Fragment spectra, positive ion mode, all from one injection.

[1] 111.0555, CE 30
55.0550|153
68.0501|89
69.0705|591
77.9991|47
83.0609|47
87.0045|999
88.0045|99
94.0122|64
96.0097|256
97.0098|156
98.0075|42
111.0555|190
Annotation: Best ion formula, uncertain: C5H7N2O+. This spectrum alone may not be enough to confirm it. Much of the strong signal is not assigned to this ion. The spectrum may be mixed. RT = 573 s

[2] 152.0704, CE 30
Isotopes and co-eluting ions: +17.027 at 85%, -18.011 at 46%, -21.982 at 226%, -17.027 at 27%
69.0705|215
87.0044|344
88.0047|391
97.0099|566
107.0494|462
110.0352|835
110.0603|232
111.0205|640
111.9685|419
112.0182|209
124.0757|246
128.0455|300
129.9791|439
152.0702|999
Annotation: Ion C8H10NO2+, likely [M+H]+ of C8H9NO2; structure open. RT = 573 s

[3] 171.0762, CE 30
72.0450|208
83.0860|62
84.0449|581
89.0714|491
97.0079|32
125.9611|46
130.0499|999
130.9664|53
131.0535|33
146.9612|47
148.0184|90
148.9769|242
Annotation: Tentatively Aceglutamide, CC(=O)NC(CCC(N)=O)C(=O)O (C7H12N2O4, [M+H-H2O]+). Estimated probability 0.55. The spectrum may be mixed. RT = 570 s.
Peaks:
72.0450 C3H6NO+ (loss of C4H5NO2)
83.0860 C6H11+ (loss of CN2O3)
84.0449 C4H6NO+ (loss of C3H5NO2)
89.0714 C3H9N2O+ (loss of C4H2O2)
130.0499 C5H8NO3+ (loss of C2H3N)
Candidates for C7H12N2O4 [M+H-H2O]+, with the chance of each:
Aceglutamide, CC(=O)NC(CCC(N)=O)C(=O)O: 55%
none of these: 45%

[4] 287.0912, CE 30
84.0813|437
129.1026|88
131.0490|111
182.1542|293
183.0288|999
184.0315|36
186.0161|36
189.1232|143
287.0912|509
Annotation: Fragments with one fitting formula: 129.1026 C6H13N2O+, 84.0813 C5H10N+. Commonly read as 84.0813 (lysine or pipecolate immonium), though other structures fit. The spectrum may be mixed. RT = 571 s

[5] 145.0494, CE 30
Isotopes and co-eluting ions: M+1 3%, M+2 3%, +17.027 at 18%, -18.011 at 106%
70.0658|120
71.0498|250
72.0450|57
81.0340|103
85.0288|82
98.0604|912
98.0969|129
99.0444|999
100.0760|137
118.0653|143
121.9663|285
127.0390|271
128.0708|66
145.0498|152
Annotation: Losses from the precursor: H2O to 127.0390, CH2O2 to 99.0444, CH2O2 + H2O to 81.0340, C2H2O3 to 71.0498. Fragments with one fitting formula: 127.0390 C6H7O3+, 99.0444 C5H7O2+, 85.0288 C4H5O2+, 81.0340 C5H5O+, 72.0450 C3H6NO+, 71.0498 C4H7O+. RT = 574 s

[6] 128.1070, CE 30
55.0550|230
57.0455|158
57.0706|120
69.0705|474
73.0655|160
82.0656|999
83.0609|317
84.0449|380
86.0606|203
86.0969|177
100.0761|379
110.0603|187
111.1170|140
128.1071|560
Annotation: Ion C7H14NO+, likely [M+H]+ of C7H13NO; structure open. Estimated probability 0.76. The spectrum may be mixed. RT = 571 s.
Peaks:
55.0550 C4H7+ (loss of C3H7NO)
57.0706 C4H9+ (loss of C3H5NO)
69.0705 C5H9+ (loss of C2H5NO)
73.0655 C4H9O+ (loss of C3H5N)
82.0656 C5H8N+ (loss of C2H6O)
84.0449 C4H6NO+ (loss of C3H8)
86.0606 C4H8NO+ (loss of C3H6)
86.0969 C5H12N+ (loss of C2H2O)
100.0761 C5H10NO+ (loss of C2H4)
128.1071 C7H14NO+ (precursor)

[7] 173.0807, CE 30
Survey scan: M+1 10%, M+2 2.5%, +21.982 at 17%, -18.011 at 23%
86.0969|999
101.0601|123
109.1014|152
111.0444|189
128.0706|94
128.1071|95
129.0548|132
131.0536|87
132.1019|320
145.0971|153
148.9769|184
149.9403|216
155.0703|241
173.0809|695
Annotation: Losses from the precursor: H2O to 155.0703. Fragments with one fitting formula: 155.0703 C8H11O3+, 129.0548 C6H9O3+, 128.0706 C6H10NO2+, 111.0444 C6H7O2+, 101.0601 C5H9O2+. RT = 570 s

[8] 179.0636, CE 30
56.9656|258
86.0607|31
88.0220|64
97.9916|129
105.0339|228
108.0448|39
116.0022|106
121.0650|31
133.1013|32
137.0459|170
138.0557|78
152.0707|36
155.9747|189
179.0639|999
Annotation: Unknown. The spectrum may be mixed. RT = 571 s

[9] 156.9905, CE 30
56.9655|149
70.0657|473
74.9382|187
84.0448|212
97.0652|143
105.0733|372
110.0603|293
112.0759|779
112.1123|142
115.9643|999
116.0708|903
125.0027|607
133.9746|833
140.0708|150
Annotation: No annotation. RT = 572 s

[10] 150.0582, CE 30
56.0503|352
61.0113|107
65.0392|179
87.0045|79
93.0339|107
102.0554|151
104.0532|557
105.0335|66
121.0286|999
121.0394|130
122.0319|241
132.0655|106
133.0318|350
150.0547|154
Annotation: Losses from the precursor: NH3 to 133.0318, CH2O2 to 104.0532. Fragments with one fitting formula: 102.0554 C4H8NO2+. The spectrum may be mixed. RT = 572 s

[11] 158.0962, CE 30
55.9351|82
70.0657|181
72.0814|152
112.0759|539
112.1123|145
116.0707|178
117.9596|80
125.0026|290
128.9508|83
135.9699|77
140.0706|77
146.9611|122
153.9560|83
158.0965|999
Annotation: Fragments with one fitting formula: 70.0657 C4H8N+. Commonly read as 70.0657 (proline immonium), though other structures fit. The spectrum may be mixed. RT = 570 s

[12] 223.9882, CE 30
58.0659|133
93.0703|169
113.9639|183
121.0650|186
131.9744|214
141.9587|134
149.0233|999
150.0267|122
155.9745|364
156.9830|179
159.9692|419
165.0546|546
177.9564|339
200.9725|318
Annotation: Reads as inorganic or metal-containing ion. This scan alone may not settle the call. Estimated probability 0.78. The spectrum may be mixed. RT = 572 s

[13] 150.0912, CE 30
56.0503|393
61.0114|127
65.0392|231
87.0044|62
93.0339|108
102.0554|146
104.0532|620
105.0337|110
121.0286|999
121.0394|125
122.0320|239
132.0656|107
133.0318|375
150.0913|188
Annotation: Best ion formula, uncertain: C9H12NO+. This spectrum alone may not be enough to confirm it. The spectrum may be mixed. RT = 571 s

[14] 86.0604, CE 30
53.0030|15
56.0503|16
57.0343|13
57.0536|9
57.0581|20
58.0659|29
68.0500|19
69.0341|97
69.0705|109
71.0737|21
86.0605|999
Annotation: Losses from the precursor: NH3 to 69.0341. Fragments with one fitting formula: 69.0341 C4H5O+, 68.0500 C4H6N+. The spectrum may be mixed. RT = 572 s

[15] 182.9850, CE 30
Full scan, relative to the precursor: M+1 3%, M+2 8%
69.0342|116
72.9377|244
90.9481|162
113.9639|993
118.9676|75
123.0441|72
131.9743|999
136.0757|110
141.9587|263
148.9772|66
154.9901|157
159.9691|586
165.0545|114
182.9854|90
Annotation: Reads as inorganic or metal-containing ion. Estimated probability 0.80. RT = 573 s

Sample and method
Species: Mus musculus
Instrument: Thermo Q Exactive Orbitrap
Sample metadata: strain: C57BL/6; method: positive mode; material: kidney; treatment: unilateral ischemia-reperfusion (UIR); time: day 21 after surgery; chromatography: Reversed phase; ACQUITY UPLC® HSS T3 column
Data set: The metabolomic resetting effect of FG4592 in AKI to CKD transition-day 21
